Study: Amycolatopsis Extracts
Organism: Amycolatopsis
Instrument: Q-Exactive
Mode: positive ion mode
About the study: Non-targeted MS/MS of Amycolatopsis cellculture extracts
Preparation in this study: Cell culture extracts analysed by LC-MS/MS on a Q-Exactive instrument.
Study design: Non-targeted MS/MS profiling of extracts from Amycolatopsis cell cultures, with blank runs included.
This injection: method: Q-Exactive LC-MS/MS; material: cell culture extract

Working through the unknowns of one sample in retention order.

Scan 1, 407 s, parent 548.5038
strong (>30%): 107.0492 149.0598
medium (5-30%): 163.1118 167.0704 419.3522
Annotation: Tentatively Irganox 1076, CCCCCCCCCCCCCCCCCCOC(=O)CCc1cc(C(C)(C)C)c(O)c(C(C)(C)C)c1 or a related isomer (C35H62O3, [M+NH4]+). Class: Fatty Acyls.
Peaks: 107.0492 = C7H7O+ | 149.0598 = C9H9O2+ | 163.1118 = C11H15O+ | 167.0704 = C9H11O3+ | 419.3522 = C27H47O3+
Candidates for C35H62O3 [M+NH4]+, with the chance of each: Irganox 1076, CCCCCCCCCCCCCCCCCCOC(=O)CCc1cc(C(C)(C)C)c(O)c(C(C)(C)C)c1 (0.68) | other (0.32)

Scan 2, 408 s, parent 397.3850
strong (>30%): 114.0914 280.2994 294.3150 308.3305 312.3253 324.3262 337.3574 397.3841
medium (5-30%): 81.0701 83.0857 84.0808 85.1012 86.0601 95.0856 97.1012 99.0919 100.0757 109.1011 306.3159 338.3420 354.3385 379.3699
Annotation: By mass alone: 109.1011 C8H13+, 99.0919 C5H11N2+, 97.1012 C7H13+, 95.0856 C7H11+, 86.0601 C4H8NO+, 85.1012 C6H13+, 84.0808 C5H10N+, 83.0857 C6H11+, 81.0701 C6H9+. Commonly read as 84.0808 (lysine or pipecolate immonium), though other structures fit.

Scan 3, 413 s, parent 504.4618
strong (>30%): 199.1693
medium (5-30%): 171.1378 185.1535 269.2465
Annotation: C29H62NO5+; most likely C29H58O5 as [M+NH4]+. No structure assigned.
Peaks: 171.1378 = C10H19O2+ | 185.1535 = C11H21O2+ | 199.1693 = C12H23O2+ | 269.2465 = C17H33O2+
Candidates for C29H58O5 [M+NH4]+, with the chance of each: 2-[2-(2-tridecoxyethoxy)ethoxy]ethyl decanoate, CCCCCCCCCCCCCOCCOCCOCCOC(=O)CCCCCCCCC (0.21) | CCCCCCCCCCCCCCCCCCCCCCC(=O)OCCOCCOCCO (in silico) (0.03) | other (0.76)

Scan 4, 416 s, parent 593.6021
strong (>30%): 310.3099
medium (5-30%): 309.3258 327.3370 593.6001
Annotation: Likely CCCCCCCCCCCCCCCCCC(=O)NCCNC(=O)CCCCCCCCCCCCCCCCC or a close isomer (C38H76N2O2, [M+H]+).
Peaks: 309.3258 = C20H41N2+ | 310.3099 = C20H40NO+ | 327.3370 = C20H43N2O+ | 593.6001 = C38H77N2O2+ (precursor)
Candidates for C38H76N2O2 [M+H]+, with the chance of each: CCCCCCCCCCCCCCCCCC(=O)NCCNC(=O)CCCCCCCCCCCCCCCCC (0.75) | other (0.25)

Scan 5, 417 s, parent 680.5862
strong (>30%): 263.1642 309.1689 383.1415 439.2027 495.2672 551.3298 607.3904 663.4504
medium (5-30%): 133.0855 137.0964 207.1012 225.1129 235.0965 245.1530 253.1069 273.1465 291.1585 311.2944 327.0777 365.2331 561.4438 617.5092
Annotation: By mass alone: 137.0964 C9H13O+.

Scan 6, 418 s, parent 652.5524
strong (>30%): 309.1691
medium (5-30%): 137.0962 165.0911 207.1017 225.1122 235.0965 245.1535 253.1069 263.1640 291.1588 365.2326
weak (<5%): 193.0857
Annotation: Tentative composition C39H74NO6+. This scan alone may not settle the call.
Peaks: 137.0962 = C9H13O+ | 165.0911 = C10H13O2+ | 193.0857 = C11H13O3+ | 207.1017 = C12H15O3+ | 225.1122 = C12H17O4+ | 235.0965 = C13H15O4+ | 245.1535 = C16H21O2+ | 253.1069 = C13H17O5+ | 263.1640 = C16H23O3+ | 291.1588 = C17H23O4+ | 309.1691 = C17H25O5+

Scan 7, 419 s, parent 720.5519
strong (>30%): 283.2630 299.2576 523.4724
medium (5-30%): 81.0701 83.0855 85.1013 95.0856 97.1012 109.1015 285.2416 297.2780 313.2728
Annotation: Tentative composition C39H79NO8P+.
Peaks: 81.0701 = C6H9+ | 83.0855 = C6H11+ | 85.1013 = C6H13+ | 95.0856 = C7H11+ | 97.1012 = C7H13+ | 109.1015 = C8H13+ | 283.2630 = C18H35O2+ | 285.2416 = C17H33O3+ | 297.2780 = C19H37O2+ | 299.2576 = C18H35O3+ | 313.2728 = C19H37O3+ | 523.4724 = C33H63O4+

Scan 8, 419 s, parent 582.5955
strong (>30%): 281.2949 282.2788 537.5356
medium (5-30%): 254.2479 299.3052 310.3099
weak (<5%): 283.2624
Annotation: Tentatively N-[2-(hexadecanoylamino)ethyl]octadecanamide, CCCCCCCCCCCCCCCCCC(=O)NCCNC(=O)CCCCCCCCCCCCCCC or a related isomer (C36H72N2O2, [M+NH4]+).
Peaks: 254.2479 = C16H32NO+ | 281.2949 = C18H37N2+ | 282.2788 = C18H36NO+ | 283.2624 = C18H35O2+ | 299.3052 = C18H39N2O+ | 310.3099 = C20H40NO+ | 537.5356 = C34H69N2O2+ (C2H7N lost)
Candidates for C36H72N2O2 [M+NH4]+, with the chance of each: N-[2-(hexadecanoylamino)ethyl]octadecanamide, CCCCCCCCCCCCCCCCCC(=O)NCCNC(=O)CCCCCCCCCCCCCCC (0.63) | other (0.37)

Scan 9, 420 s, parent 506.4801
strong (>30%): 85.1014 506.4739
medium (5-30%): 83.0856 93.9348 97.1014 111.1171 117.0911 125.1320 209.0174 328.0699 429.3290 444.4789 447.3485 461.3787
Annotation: By mass alone: 125.1320 C9H17+, 111.1171 C8H15+, 97.1014 C7H13+, 85.1014 C6H13+, 83.0856 C6H11+.

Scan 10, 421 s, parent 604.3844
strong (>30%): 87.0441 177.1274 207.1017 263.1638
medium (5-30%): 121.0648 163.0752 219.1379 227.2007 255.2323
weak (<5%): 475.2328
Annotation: Likely Cc1cc(CCC(=O)OCCOCCOCCOC(=O)CCc2cc(C)c(O)c(C(C)(C)C)c2)cc(C(C)(C)C)c1O (C34H50O8, [M+NH4]+). Class: Benzene and substituted derivatives.
Peaks: 87.0441 = C4H7O2+ | 121.0648 = C8H9O+ | 163.0752 = C10H11O2+ | 177.1274 = C12H17O+ from *Cc1cc(C)c(O)c(C(C)(C)C)c1 | 207.1017 = C12H15O3+ | 219.1379 = C14H19O2+ from *C(=O)CCc1cc(C)c(O)c(C(C)(C)C)c1 | 227.2007 = C14H27O2+ | 255.2323 = C16H31O2+ | 263.1638 = C16H23O3+ from *CCOC(=O)CCc1cc(C)c(O)c(C(C)(C)C)c1 | 475.2328 = C26H35O8+
Candidates for C34H50O8 [M+NH4]+, with the chance of each: Cc1cc(CCC(=O)OCCOCCOCCOC(=O)CCc2cc(C)c(O)c(C(C)(C)C)c2)cc(C(C)(C)C)c1O (0.84) | other (0.16)

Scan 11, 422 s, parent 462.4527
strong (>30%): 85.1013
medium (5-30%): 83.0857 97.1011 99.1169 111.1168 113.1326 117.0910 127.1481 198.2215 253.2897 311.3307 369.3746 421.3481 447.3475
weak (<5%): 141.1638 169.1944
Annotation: By mass alone: 127.1481 C9H19+, 113.1326 C8H17+, 111.1168 C8H15+, 99.1169 C7H15+, 97.1011 C7H13+, 85.1013 C6H13+, 83.0857 C6H11+.

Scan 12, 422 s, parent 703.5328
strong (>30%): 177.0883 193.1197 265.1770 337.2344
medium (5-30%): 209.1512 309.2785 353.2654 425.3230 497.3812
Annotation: Unknown.

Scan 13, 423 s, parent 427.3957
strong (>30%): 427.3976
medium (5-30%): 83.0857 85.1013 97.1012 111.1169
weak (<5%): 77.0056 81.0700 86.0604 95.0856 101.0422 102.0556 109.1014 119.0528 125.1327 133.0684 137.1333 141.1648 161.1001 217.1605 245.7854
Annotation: Tentative composition C27H55OS+.
Peaks: 77.0056 = C2H5OS+ | 81.0700 = C6H9+ | 83.0857 = C6H11+ | 85.1013 = C6H13+ | 95.0856 = C7H11+ | 97.1012 = C7H13+ | 101.0422 = C5H9S+ | 109.1014 = C8H13+ | 111.1169 = C8H15+ | 119.0528 = C5H11OS+ | 125.1327 = C9H17+ | 133.0684 = C6H13OS+ | 137.1333 = C10H17+ | 141.1648 = C10H21+ | 161.1001 = C8H17OS+ | 427.3976 = C27H55OS+ (precursor)

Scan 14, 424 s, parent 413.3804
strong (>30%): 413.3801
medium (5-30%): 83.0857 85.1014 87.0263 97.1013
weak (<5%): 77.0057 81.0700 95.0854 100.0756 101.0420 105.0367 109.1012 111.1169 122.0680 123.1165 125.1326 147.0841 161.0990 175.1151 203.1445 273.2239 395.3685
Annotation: Tentative composition C26H53OS+.
Peaks: 77.0057 = C2H5OS+ | 81.0700 = C6H9+ | 83.0857 = C6H11+ | 85.1014 = C6H13+ | 87.0263 = C4H7S+ | 95.0854 = C7H11+ | 97.1013 = C7H13+ | 101.0420 = C5H9S+ | 105.0367 = C4H9OS+ | 109.1012 = C8H13+ | 111.1169 = C8H15+ | 123.1165 = C9H15+ | 125.1326 = C9H17+ | 147.0841 = C7H15OS+ | 161.0990 = C8H17OS+ | 175.1151 = C9H19OS+ | 273.2239 = C16H33OS+ | 413.3801 = C26H53OS+ (precursor)

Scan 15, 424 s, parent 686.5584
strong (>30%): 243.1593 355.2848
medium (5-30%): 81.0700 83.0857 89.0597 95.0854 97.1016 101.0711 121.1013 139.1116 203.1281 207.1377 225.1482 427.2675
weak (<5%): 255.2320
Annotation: Ranked ion formulas (unconfirmed): C39H76NO8+, score 0.72. The first would be C39H75NO8 as [M+H]+. If C39H76NO8+: peaks explained: 355.2848 C21H39O4+, 255.2320 C16H31O2+, 243.1593 C13H23O4+, 225.1482 C13H21O3+, 207.1377 C13H19O2+, 203.1281 C10H19O4+, 139.1116 C9H15O+, 121.1013 C9H13+, 97.1016 C7H13+, 95.0854 C7H11+, 83.0857 C6H11+, 81.0700 C6H9+.

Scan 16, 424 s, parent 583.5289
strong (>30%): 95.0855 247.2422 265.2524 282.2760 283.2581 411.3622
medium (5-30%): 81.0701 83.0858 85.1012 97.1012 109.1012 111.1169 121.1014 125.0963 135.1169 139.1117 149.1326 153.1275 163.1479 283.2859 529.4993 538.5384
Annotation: C36H71O5+; most likely C36H70O5 as [M+H]+. No structure assigned.
Peaks: 81.0701 = C6H9+ | 83.0858 = C6H11+ | 85.1012 = C6H13+ | 95.0855 = C7H11+ | 97.1012 = C7H13+ | 109.1012 = C8H13+ | 111.1169 = C8H15+ | 121.1014 = C9H13+ | 125.0963 = C8H13O+ | 135.1169 = C10H15+ | 139.1117 = C9H15O+ | 149.1326 = C11H17+ | 153.1275 = C10H17O+ | 163.1479 = C12H19+ | 247.2422 = C18H31+ | 265.2524 = C18H33O+ | 529.4993 = C36H65O2+ (3 H2O lost)
Candidates for C36H70O5 [M+H]+, with the chance of each: 12-(12-hydroxyoctadecanoyloxy)octadecanoic acid, CCCCCCC(O)CCCCCCCCCCC(=O)OC(CCCCCC)CCCCCCCCCCC(=O)O (0.20) | 12-(7-hydroxyoctadecanoyloxy)octadecanoic acid, CCCCCCCCCCCC(O)CCCCCC(=O)OC(CCCCCC)CCCCCCCCCCC(=O)O (0.05) | 8-hydroxyoctadecanoyl 8-hydroxyoctadecanoate, CCCCCCCCCCC(O)CCCCCCC(=O)OC(=O)CCCCCCC(O)CCCCCCCCCC (0.04) | 12-hydroxyoctadecanoyl 12-hydroxyoctadecanoate, CCCCCCC(O)CCCCCCCCCCC(=O)OC(=O)CCCCCCCCCCC(O)CCCCCC (0.03) | 4-hydroxyoctadecanoyl 4-hydroxyoctadecanoate, CCCCCCCCCCCCCCC(O)CCC(=O)OC(=O)CCC(O)CCCCCCCCCCCCCC (0.03) | other (0.65)

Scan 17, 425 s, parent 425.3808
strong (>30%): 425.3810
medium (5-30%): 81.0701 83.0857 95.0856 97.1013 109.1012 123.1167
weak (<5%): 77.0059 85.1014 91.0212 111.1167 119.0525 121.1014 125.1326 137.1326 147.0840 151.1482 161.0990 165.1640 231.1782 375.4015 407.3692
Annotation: Ranked ion formulas (unconfirmed): C27H53OS+, score 0.56. The first would be C27H52OS as [M+H]+. If C27H53OS+: peaks explained: 407.3692 C27H51S+, 231.1782 C13H27OS+, 165.1640 C12H21+, 161.0990 C8H17OS+, 151.1482 C11H19+, 147.0840 C7H15OS+, 137.1326 C10H17+, 125.1326 C9H17+, 123.1167 C9H15+, 121.1014 C9H13+, 119.0525 C5H11OS+, 111.1167 C8H15+, 109.1012 C8H13+, 97.1013 C7H13+, 95.0856 C7H11+, 91.0212 C3H7OS+, 85.1014 C6H13+, 83.0857 C6H11+, 81.0701 C6H9+, 77.0059 C2H5OS+. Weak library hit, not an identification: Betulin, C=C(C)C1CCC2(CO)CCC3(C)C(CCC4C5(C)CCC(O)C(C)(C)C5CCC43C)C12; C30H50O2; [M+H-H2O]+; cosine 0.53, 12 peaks.

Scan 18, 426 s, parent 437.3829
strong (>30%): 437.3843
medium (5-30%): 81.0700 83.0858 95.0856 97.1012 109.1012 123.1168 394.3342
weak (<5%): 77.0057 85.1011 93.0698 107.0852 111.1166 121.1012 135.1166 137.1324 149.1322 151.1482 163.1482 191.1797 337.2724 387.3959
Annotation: By mass alone: 163.1482 C12H19+, 151.1482 C11H19+, 149.1322 C11H17+, 137.1324 C10H17+, 135.1166 C10H15+, 123.1168 C9H15+, 121.1012 C9H13+, 111.1166 C8H15+, 109.1012 C8H13+, 107.0852 C8H11+, 97.1012 C7H13+, 95.0856 C7H11+, 93.0698 C7H9+, 85.1011 C6H13+, 83.0858 C6H11+, 81.0700 C6H9+.

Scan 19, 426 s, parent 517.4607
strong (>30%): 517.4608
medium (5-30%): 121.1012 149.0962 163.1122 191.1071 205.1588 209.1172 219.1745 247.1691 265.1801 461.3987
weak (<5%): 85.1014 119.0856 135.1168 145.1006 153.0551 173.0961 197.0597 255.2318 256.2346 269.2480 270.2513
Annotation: Tentative composition C34H61O3+.
Peaks: 85.1014 = C6H13+ | 119.0856 = C9H11+ | 121.1012 = C9H13+ | 135.1168 = C10H15+ | 145.1006 = C11H13+ | 149.0962 = C10H13O+ | 153.0551 = C8H9O3+ | 163.1122 = C11H15O+ | 173.0961 = C12H13O+ | 191.1071 = C12H15O2+ | 205.1588 = C14H21O+ | 209.1172 = C12H17O3+ | 219.1745 = C15H23O+ | 247.1691 = C16H23O2+ | 255.2318 = C16H31O2+ | 265.1801 = C16H25O3+ | 269.2480 = C17H33O2+ | 461.3987 = C30H53O3+ (C4H8 lost) | 517.4608 = C34H61O3+ (precursor)

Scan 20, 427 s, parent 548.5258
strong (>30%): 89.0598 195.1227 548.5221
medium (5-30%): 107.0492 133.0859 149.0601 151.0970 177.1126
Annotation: Tentative composition C32H70NO5+.
Peaks: 107.0492 = C7H7O+ | 151.0970 = C6H15O4+ | 195.1227 = C8H19O5+ | 548.5221 = C32H70NO5+ (precursor)
Candidates for C32H66O5 [M+NH4]+, with the chance of each: CCCCCCCCCCCCCCCCCCCCCCCCOCCOCCOCCOCCO (in silico) (0.15) | other (0.85)

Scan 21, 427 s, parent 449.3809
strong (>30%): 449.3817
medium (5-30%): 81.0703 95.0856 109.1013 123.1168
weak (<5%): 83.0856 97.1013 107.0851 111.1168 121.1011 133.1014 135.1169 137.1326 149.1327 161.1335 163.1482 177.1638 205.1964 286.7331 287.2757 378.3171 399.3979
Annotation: By mass alone: 163.1482 C12H19+, 161.1335 C12H17+, 149.1327 C11H17+, 137.1326 C10H17+, 135.1169 C10H15+, 133.1014 C10H13+, 123.1168 C9H15+, 121.1011 C9H13+, 111.1168 C8H15+, 109.1013 C8H13+, 107.0851 C8H11+, 97.1013 C7H13+, 95.0856 C7H11+, 83.0856 C6H11+, 81.0703 C6H9+. Ranked ion formulas (unconfirmed): C29H53OS+, score 0.30.

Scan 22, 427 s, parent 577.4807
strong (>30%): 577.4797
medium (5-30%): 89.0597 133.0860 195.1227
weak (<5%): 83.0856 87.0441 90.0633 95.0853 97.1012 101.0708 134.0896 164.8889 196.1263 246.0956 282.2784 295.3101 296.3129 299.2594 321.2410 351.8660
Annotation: Tentative composition C34H66NaO5+.
Peaks: 83.0856 = C6H11+ | 87.0441 = C4H7O2+ | 95.0853 = C7H11+ | 97.1012 = C7H13+ | 195.1227 = C8H19O5+ | 299.2594 = C18H35O3+ | 321.2410 = C18H34NaO3+ | 577.4797 = C34H66NaO5+ (precursor)
